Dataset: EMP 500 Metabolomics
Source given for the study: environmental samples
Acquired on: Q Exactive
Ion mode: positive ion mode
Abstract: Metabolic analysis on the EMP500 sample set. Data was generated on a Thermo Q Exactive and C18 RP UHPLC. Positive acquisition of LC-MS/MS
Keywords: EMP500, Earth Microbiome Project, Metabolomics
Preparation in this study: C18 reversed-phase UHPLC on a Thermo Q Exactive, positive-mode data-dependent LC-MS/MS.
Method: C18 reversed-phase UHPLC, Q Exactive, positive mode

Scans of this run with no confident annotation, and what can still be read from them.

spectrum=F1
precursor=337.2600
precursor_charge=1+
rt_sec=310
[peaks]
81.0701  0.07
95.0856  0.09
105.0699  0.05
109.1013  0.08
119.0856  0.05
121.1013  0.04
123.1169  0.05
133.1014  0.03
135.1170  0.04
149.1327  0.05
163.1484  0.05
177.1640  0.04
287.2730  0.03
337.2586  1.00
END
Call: Small ions: 123.1169 C9H15+, 109.1013 C8H13+, 105.0699 C8H9+, 95.0856 C7H11+, 81.0701 C6H9+. Candidate ion formulas, none certain: C18H33N4O2+, score 0.25.

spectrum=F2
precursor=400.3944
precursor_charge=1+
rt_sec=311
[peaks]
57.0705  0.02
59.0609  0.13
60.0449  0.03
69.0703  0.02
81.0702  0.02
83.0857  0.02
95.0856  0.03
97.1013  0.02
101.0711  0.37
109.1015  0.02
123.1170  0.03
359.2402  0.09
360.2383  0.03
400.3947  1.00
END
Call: Small ions: 123.1170 C9H15+, 101.0711 C4H9N2O+, 95.0856 C7H11+, 60.0449 C2H6NO+, 59.0609 C2H7N2+.

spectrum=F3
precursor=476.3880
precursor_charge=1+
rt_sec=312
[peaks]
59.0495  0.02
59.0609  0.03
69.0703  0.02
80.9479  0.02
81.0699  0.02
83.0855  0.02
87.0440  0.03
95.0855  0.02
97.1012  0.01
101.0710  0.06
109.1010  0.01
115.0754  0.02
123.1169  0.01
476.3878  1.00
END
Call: Small ions: 101.0710 C4H9N2O+, 87.0440 C4H7O2+, 81.0699 C6H9+, 59.0609 C2H7N2+, 59.0495 C3H7O+. Candidate ion formulas, none certain: C25H54N3O3S+, score 0.12.
